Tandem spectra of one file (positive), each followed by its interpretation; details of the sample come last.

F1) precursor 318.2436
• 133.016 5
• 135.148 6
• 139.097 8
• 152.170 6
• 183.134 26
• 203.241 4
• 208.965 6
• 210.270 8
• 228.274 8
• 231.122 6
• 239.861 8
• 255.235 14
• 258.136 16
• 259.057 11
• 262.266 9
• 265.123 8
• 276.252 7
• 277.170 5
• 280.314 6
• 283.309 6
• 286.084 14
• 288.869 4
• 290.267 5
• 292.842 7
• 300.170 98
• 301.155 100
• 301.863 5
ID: Ion formula probably C18H33NNaO2+. This ion alone may not settle the call. RT = 8.3 min

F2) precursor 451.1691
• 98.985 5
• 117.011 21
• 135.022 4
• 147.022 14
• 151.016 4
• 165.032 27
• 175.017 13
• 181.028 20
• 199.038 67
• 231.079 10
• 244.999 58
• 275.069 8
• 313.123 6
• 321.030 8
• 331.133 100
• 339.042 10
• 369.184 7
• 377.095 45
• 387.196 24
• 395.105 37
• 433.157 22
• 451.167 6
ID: Ion formula probably C19H33O8P2+. Estimated probability 0.51. RT = 8.0 min.
Annotated peaks: m/z 98.985 H4O4P+; m/z 135.022 C4H8O3P+; m/z 147.022 C5H8O3P+; m/z 151.016 C4H8O4P+; m/z 165.032 C5H10O4P+; m/z 175.017 C6H8O4P+; m/z 181.028 C5H10O5P+; m/z 231.079 C10H16O4P+; m/z 244.999 C5H11O7P2+; m/z 313.123 C15H22O5P+; m/z 321.030 C11H15O7P2+; m/z 339.042 C11H17O8P2+; m/z 369.184 C19H30O5P+ loss of H3O3P; m/z 377.095 C15H23O7P2+ loss of C4H10O; m/z 395.105 C15H25O8P2+ loss of C4H8; m/z 433.157 C19H31O7P2+ loss of H2O; m/z 451.167 C19H33O8P2+ precursor

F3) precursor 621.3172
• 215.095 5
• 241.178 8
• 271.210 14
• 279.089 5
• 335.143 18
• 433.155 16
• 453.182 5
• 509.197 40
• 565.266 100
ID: Composition C33H51O7P2+; not identified further. This scan alone may not settle the call. RT = 7.1 min

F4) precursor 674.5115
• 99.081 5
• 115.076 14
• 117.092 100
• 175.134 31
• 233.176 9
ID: Likely PPG (11), CC(O)COC(C)COC(C)COC(C)COC(C)COC(C)COC(C)COC(C)COC(C)COC(C)COC(C)CO (C33H68O12, [M+NH4]+). Class: Organooxygen compounds. Estimated probability 0.71. RT = 8.5 min.
Possible structures for C33H68O12 [M+NH4]+ (probability): 71% PPG (11), CC(O)COC(C)COC(C)COC(C)COC(C)COC(C)COC(C)COC(C)COC(C)COC(C)COC(C)CO; 29% not listed
Annotated peaks: m/z 99.081 C6H11O+; m/z 115.076 C6H11O2+; m/z 117.092 C6H13O2+; m/z 175.134 C9H19O3+; m/z 233.176 C12H25O4+

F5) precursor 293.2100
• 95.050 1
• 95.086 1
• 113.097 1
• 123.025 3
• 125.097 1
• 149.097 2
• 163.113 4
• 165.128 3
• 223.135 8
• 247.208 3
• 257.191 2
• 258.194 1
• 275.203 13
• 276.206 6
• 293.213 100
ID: By mass alone: 125.097 C8H13O+, 113.097 C7H13O+, 95.086 C7H11+, 95.050 C6H7O+. RT = 7.1 min

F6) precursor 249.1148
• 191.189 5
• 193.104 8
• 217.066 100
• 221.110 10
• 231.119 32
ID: Ion formula probably C14H17O4+. This scan alone may not settle the call. Much of the strong signal is not assigned to this ion. RT = 7.7 min

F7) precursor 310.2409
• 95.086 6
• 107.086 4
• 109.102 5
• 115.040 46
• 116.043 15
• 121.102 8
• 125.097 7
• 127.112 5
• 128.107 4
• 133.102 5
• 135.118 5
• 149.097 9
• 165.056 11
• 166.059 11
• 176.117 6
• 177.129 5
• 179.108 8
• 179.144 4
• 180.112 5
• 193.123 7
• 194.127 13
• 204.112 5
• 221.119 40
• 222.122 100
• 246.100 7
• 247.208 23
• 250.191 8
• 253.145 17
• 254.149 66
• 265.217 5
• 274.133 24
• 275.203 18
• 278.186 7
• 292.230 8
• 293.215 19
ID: Ion formula probably C18H32NO3+. This spectrum alone may not be enough to confirm it. Much of the strong signal is not assigned to this ion. RT = 8.4 min

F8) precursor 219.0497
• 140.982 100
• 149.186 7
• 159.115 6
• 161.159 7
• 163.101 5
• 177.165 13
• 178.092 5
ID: Ion formula probably C12H11O2S+. This scan alone may not settle the call. Much of the strong signal is not assigned to this ion. RT = 7.6 min

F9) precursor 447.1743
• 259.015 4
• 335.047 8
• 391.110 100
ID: Formula candidates: C20H33O7P2+ (100% of fragment height). Mass differences fit C4H8 to 391.110. RT = 8.8 min

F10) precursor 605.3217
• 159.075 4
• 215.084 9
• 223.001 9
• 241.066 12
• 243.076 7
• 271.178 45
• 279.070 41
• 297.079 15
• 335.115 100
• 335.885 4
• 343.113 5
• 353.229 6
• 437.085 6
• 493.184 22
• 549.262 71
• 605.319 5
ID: Composition C33H51O6P2+; not identified further. This scan alone may not settle the call. RT = 7.4 min

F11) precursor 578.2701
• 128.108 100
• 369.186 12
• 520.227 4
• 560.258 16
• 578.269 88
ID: Formula candidates: C35H36N3O5+ (96% of fragment height). If right, neutral C35H35N3O5, [M+H]+. Assuming C35H36N3O5+: fragment formulas: 560.258 C35H34N3O4+, 520.227 C32H30N3O4+, 128.108 C7H14NO+. Mass differences fit H2O to 560.258. RT = 8.7 min

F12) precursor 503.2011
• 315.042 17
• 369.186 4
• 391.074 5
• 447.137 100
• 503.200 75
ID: Formula candidates: C23H37O8P2+ (100% of fragment height). Mass differences fit C4H8 to 447.137. RT = 8.8 min

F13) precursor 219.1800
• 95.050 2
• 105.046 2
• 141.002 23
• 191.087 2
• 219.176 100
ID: Not annotated. RT = 8.6 min

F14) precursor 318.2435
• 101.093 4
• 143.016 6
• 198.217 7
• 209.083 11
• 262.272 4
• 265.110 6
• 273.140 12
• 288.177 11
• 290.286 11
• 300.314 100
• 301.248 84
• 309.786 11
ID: Ion formula probably C18H33NNaO2+. This ion alone may not settle the call. Much of the strong signal is not assigned to this ion. RT = 7.3 min

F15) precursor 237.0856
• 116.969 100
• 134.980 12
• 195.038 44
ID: Reads as calcium adduct ion (CaC8H21O3S+). Estimated probability 0.93. RT = 8.5 min

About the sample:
Source: Mus musculus
Instrument: LTQ Orbitrap Velos
Preparation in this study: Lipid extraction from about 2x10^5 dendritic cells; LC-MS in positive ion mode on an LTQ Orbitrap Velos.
Treatment: West Nile virus wild type (WNV-NY)
Material: dendritic cells
Time: 24 h
Method: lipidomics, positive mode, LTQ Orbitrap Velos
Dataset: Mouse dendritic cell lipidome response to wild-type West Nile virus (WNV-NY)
